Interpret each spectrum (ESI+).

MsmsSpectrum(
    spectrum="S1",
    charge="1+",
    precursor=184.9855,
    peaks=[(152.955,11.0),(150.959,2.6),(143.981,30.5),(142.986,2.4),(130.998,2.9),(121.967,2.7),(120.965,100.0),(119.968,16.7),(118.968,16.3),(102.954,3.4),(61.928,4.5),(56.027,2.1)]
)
Reads as inorganic or metal-containing ion. Retention time: 199 s.

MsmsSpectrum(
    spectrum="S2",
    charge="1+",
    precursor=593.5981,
    peaks=[(593.594,1.9,"precursor"),(473.897,1.2),(454.472,1.1),(409.796,1.1),(349.123,1.1),(338.341,1.5),(328.339,1.4),(327.337,22.0,"C20H43N2O+"),(311.315,13.7),(310.309,100.0,"C20H40NO+"),(309.362,1.4),(309.326,33.3,"C20H41N2+"),(299.308,1.1),(272.762,1.0),(214.898,1.2),(173.826,1.1)]
)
[M+H]+ of C38H76N2O2; a weak lead is CCCCCCCCCCCCCCCCCC(=O)NCCNC(=O)CCCCCCCCCCCCCCCCC or something close to it. Likely class: Fatty Acyls. Retention time: 183 s.
Possible structures for C38H76N2O2 [M+H]+ (probability): CCCCCCCCCCCCCCCCCC(=O)NCCNC(=O)CCCCCCCCCCCCCCCCC 49%; none of these 51%

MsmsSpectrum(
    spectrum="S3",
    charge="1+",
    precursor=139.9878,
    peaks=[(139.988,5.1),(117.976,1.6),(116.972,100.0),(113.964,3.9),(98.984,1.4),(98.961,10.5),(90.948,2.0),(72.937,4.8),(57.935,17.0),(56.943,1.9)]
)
Reads as inorganic or metal-containing ion. Retention time: 201 s.

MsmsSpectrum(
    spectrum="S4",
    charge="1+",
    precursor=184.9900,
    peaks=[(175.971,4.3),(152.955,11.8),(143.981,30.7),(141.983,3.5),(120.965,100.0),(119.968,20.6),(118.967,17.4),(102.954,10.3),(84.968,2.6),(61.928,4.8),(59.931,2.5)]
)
Reads as inorganic or metal-containing ion. Retention time: 189 s.

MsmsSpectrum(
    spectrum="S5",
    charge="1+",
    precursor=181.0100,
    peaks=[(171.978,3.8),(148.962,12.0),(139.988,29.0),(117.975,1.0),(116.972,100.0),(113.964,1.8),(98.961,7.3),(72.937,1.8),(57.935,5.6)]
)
Reads as inorganic or metal-containing ion. Retention time: 200 s.

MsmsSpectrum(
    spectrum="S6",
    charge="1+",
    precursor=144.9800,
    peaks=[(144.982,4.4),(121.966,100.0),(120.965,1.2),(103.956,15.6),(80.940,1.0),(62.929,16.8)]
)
Reads as inorganic or metal-containing ion. A better scan would help confirm this. Retention time: 203 s.

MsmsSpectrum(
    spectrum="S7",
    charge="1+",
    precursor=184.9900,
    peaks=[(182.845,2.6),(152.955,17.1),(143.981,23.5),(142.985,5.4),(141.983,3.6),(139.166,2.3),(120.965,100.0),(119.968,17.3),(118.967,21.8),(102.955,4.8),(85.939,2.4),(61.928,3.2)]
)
Reads as inorganic or metal-containing ion. Retention time: 210 s.

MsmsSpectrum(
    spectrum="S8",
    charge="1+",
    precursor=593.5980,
    peaks=[(593.601,1.6,"precursor"),(538.392,1.8),(513.093,1.3),(507.275,1.2),(501.028,1.6),(427.898,1.4),(328.337,1.7),(327.337,15.9,"C20H43N2O+"),(311.314,11.6),(310.310,100.0,"C20H40NO+"),(309.326,34.0,"C20H41N2+"),(294.782,1.5),(234.763,1.3),(190.023,1.1),(100.027,1.4),(91.910,1.2),(67.033,1.2),(52.998,1.2)]
)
[M+H]+ of C38H76N2O2; a weak lead is CCCCCCCCCCCCCCCCCC(=O)NCCNC(=O)CCCCCCCCCCCCCCCCC or something close to it. Likely class: Fatty Acyls. Retention time: 203 s.
Possible structures for C38H76N2O2 [M+H]+ (probability): CCCCCCCCCCCCCCCCCC(=O)NCCNC(=O)CCCCCCCCCCCCCCCCC 49%; none of these 51%

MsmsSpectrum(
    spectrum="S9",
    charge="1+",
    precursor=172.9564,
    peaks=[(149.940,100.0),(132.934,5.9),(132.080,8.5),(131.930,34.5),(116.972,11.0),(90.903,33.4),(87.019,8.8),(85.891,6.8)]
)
Reads as inorganic or metal-containing ion. Retention time: 188 s.

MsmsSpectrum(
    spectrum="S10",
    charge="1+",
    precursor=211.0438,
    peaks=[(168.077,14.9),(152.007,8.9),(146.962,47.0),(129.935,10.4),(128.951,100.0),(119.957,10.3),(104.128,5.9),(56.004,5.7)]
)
Reads as inorganic or metal-containing ion. Retention time: 186 s.

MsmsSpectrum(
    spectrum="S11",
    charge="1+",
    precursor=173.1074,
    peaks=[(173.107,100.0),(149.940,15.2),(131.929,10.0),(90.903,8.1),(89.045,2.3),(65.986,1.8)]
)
Reads as inorganic or metal-containing ion. A better scan would help confirm this. Retention time: 197 s.

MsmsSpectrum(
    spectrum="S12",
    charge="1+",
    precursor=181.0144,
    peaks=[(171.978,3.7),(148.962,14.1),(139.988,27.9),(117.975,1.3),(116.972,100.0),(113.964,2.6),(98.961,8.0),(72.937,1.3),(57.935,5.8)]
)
Reads as inorganic or metal-containing ion. Retention time: 190 s.

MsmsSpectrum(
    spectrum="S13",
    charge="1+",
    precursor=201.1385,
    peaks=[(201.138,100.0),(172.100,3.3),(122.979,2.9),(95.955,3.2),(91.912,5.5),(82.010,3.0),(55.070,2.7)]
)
Composition C13H17N2+; not identified further. A better scan would help confirm this. Retention time: 190 s.

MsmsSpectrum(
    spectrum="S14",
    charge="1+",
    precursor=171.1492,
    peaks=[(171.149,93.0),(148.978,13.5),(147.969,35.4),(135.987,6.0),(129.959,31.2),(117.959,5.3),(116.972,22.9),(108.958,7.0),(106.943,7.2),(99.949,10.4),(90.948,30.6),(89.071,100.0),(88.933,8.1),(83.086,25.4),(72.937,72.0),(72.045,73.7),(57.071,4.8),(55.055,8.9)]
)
Composition C9H19N2O+; not identified further. A better scan would help confirm this. Retention time: 193 s.

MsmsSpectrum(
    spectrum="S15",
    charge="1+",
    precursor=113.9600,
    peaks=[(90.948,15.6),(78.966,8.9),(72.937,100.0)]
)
Reads as inorganic or metal-containing ion. A better scan would help confirm this. Retention time: 182 s.

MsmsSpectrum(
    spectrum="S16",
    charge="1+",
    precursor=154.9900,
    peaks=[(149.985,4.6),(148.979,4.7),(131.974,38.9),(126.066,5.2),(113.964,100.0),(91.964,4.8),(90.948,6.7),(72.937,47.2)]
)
Reads as inorganic or metal-containing ion. Retention time: 200 s.

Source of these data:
MS platform: Q Exactive
Run type: blank
Method: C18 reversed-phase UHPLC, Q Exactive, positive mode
Study: SEED - Rat Cecum
Tags: SEED, CMI, rat, cecum
